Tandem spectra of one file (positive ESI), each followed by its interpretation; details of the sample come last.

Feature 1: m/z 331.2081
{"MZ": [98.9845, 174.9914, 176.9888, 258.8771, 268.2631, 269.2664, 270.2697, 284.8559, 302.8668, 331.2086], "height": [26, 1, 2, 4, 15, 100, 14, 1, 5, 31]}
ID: Ion formula C15H32NaO6+; adduct and structure open. This ion alone may not settle the call. Some main peaks are unassigned, so the spectrum may be mixed. Observed at 507 s.

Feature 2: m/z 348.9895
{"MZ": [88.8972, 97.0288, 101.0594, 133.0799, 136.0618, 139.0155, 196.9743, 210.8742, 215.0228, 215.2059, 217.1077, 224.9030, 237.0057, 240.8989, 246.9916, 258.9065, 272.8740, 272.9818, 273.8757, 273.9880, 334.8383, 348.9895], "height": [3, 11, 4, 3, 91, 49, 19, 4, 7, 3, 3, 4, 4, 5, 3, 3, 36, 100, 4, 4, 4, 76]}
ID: [M+Na]+ of C9H18Cl3O4P; best candidate, uncertain: Tris(1-chloro-2-propyl)phosphate, CC(CCl)OP(=O)(OC(C)CCl)OC(C)CCl. Observed at 510 s.

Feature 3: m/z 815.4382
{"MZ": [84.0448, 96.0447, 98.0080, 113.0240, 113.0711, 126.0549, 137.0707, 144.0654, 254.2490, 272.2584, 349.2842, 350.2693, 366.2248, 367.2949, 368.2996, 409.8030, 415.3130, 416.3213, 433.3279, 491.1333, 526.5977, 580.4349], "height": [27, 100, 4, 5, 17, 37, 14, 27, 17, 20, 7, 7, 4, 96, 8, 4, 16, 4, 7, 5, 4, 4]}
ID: Small ions: 144.0654 C6H10NO3+, 126.0549 C6H8NO2+, 113.0711 C5H9N2O+, 96.0447 C5H6NO+, 84.0448 C4H6NO+. Possible markers: 84.0448 (glutamate or glutamine fragment). Formula: undetermined. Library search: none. Observed at 511 s.

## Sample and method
Species: Bathymodiolus gladius
Instrument: Q Exactive
Study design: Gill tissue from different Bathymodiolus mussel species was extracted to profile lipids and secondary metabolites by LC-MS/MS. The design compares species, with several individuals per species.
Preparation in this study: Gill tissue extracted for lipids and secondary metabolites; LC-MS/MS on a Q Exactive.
This injection: material: gill tissue
Dataset: Bathymodiolus comp
